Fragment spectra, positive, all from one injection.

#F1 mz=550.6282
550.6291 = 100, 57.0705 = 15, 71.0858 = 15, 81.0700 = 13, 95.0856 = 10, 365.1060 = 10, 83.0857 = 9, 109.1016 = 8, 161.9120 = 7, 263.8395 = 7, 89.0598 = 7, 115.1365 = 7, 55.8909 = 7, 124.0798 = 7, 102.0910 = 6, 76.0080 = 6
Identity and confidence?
Tentative composition C38H80N+. tR 8.8 min.

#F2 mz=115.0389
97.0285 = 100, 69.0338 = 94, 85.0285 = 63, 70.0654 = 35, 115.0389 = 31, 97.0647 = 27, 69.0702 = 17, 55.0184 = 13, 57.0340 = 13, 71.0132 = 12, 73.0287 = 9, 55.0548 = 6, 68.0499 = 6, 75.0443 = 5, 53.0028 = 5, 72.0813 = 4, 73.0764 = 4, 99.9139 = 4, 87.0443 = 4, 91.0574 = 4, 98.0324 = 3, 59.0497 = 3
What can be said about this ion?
Precursor loses H2O to 97.0285, CH2O to 85.0285, CH2O2 to 69.0338, C2H4O2 to 55.0184. Low-mass fragments fit 97.0285 C5H5O2+, 85.0285 C4H5O2+, 75.0443 C3H7O2+, 73.0287 C3H5O2+, 71.0132 C3H3O2+, 69.0338 C4H5O+, 57.0340 C3H5O+, 55.0548 C4H7+, 55.0184 C3H3O+. tR 8.8 min.

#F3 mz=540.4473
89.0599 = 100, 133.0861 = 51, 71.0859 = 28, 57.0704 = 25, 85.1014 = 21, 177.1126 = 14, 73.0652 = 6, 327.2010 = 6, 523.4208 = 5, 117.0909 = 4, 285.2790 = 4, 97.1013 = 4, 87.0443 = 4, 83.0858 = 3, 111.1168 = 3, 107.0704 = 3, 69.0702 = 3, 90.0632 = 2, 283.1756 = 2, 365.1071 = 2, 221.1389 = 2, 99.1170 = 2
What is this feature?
Tentatively CCCCCCCCCCCCCCOCCOCCOCCOCCOCCOCCOCCO or a related isomer (C28H58O8, [M+NH4]+). tR 7.4 min.
Peak assignments: m/z 523.4208 C28H59O8+ loss of NH3; m/z 327.2010 C14H31O8+; m/z 285.2790 C18H37O2+; m/z 117.0909 C6H13O2+; m/z 97.1013 C7H13+; m/z 87.0443 C4H7O2+; m/z 85.1014 C6H13+; m/z 73.0652 C4H9O+; m/z 71.0859 C5H11+; m/z 57.0704 C4H9+
Structure candidates for C28H58O8 [M+NH4]+, most likely first: 0.60 CCCCCCCCCCCCCCOCCOCCOCCOCCOCCOCCOCCO; 0.40 other

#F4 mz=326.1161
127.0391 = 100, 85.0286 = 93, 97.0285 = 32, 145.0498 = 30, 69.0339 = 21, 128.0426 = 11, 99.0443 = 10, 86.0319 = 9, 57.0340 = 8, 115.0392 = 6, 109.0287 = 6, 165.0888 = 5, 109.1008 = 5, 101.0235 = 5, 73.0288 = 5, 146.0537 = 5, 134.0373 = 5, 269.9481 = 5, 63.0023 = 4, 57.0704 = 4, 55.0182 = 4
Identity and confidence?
Low-mass fragments fit 145.0498 C6H9O4+, 127.0391 C6H7O3+, 115.0392 C5H7O3+, 109.1008 C8H13+, 109.0287 C6H5O2+, 101.0235 C4H5O3+, 99.0443 C5H7O2+, 97.0285 C5H5O2+, 85.0286 C4H5O2+, 69.0339 C4H5O+, 57.0340 C3H5O+. tR 8.5 min.

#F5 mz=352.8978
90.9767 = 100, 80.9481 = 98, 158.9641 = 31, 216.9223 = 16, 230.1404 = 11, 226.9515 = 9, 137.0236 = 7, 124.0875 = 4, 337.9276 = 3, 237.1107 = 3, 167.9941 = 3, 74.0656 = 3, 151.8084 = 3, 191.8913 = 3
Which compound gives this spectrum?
Likely inorganic or metal-containing ion. tR 11.8 min.

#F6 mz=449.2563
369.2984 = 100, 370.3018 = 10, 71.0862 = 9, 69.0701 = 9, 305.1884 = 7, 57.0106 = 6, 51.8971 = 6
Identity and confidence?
Low-mass fragments fit 71.0862 C5H11+, 69.0701 C5H9+. tR 7.5 min.

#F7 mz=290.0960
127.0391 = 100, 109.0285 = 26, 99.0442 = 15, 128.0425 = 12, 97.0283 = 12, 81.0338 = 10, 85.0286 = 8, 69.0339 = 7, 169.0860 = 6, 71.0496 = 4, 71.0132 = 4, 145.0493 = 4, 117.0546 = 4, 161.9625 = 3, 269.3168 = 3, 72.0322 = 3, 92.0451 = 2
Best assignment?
Low-mass fragments fit 109.0285 C6H5O2+, 99.0442 C5H7O2+, 97.0283 C5H5O2+, 85.0286 C4H5O2+, 81.0338 C5H5O+, 69.0339 C4H5O+. tR 9.0 min.

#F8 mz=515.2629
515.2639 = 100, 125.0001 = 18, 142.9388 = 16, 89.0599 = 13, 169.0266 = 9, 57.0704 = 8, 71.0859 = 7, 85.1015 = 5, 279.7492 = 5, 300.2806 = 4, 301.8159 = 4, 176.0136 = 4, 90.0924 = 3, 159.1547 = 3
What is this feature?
Low-mass fragments fit 89.0599 C4H9O2+, 85.1015 C6H13+, 71.0859 C5H11+, 57.0704 C4H9+. tR 7.3 min.

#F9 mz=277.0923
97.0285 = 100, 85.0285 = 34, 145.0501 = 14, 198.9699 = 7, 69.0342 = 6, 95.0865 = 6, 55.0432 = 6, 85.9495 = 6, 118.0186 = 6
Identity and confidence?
Tentative composition C11H17O8+. tR 8.9 min.
Peak assignments: m/z 145.0501 C6H9O4+ loss of C5H8O4; m/z 97.0285 C5H5O2+ loss of C6H12O6; m/z 95.0865 C7H11+ loss of C4H6O8; m/z 85.0285 C4H5O2+ loss of C7H12O6; m/z 69.0342 C4H5O+

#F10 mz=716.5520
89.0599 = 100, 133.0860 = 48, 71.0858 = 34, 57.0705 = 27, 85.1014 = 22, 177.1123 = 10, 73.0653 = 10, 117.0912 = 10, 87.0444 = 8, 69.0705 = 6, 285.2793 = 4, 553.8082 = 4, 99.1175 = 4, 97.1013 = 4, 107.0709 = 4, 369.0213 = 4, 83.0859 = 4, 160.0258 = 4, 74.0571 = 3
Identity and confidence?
Tentatively CCCCCCCCCCCCCCOCCOCCOCCOCCOCCOCCOCCOCCOCCOCCOCCO or a related isomer (C36H74O12, [M+NH4]+). tR 7.5 min.
Peak assignments: m/z 285.2793 C18H37O2+; m/z 177.1123 C8H17O4+; m/z 133.0860 C6H13O3+; m/z 117.0912 C6H13O2+; m/z 107.0709 C4H11O3+; m/z 99.1175 C7H15+; m/z 97.1013 C7H13+; m/z 89.0599 C4H9O2+; m/z 87.0444 C4H7O2+; m/z 85.1014 C6H13+; m/z 83.0859 C6H11+; m/z 73.0653 C4H9O+; m/z 71.0858 C5H11+; m/z 69.0705 C5H9+; m/z 57.0705 C4H9+
Structure candidates for C36H74O12 [M+NH4]+, most likely first: 0.57 CCCCCCCCCCCCCCOCCOCCOCCOCCOCCOCCOCCOCCOCCOCCOCCO; 0.43 other

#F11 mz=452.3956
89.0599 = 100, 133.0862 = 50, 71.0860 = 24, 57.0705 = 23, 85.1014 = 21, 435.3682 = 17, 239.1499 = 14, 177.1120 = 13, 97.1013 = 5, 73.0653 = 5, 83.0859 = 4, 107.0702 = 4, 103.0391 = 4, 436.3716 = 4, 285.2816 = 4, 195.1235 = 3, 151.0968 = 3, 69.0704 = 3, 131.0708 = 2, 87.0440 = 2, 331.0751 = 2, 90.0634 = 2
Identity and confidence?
Tentatively CCCCCCCCCCCCCCOCCOCCOCCOCCOCCO or a related isomer (C24H50O6, [M+NH4]+). Class: Organooxygen compounds. tR 7.3 min.
Peak assignments: m/z 435.3682 C24H51O6+ loss of NH3; m/z 239.1499 C10H23O6+; m/z 107.0702 C4H11O3+; m/z 103.0391 C4H7O3+; m/z 97.1013 C7H13+; m/z 85.1014 C6H13+; m/z 83.0859 C6H11+; m/z 73.0653 C4H9O+; m/z 71.0860 C5H11+; m/z 57.0705 C4H9+
Structure candidates for C24H50O6 [M+NH4]+, most likely first: 0.55 CCCCCCCCCCCCCCOCCOCCOCCOCCOCCO; 0.45 other

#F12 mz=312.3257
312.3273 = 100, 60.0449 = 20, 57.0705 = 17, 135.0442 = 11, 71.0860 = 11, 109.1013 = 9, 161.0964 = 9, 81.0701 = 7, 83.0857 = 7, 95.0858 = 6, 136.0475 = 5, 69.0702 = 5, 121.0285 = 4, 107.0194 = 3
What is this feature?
Tentative composition C20H42NO+. tR 8.9 min.
Peak assignments: m/z 312.3273 C20H42NO+ (precursor); m/z 109.1013 C8H13+; m/z 95.0858 C7H11+; m/z 83.0857 C6H11+; m/z 81.0701 C6H9+; m/z 71.0860 C5H11+; m/z 69.0702 C5H9+; m/z 60.0449 C2H6NO+; m/z 57.0705 C4H9+

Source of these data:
Acquired on: Q Exactive
Study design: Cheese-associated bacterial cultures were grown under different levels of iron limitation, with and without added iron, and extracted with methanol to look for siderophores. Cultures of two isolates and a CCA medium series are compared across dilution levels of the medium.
Run type: medium control
Study: Cheese culture extracts 20190516
Keywords: cheese, bacteria, siderophore
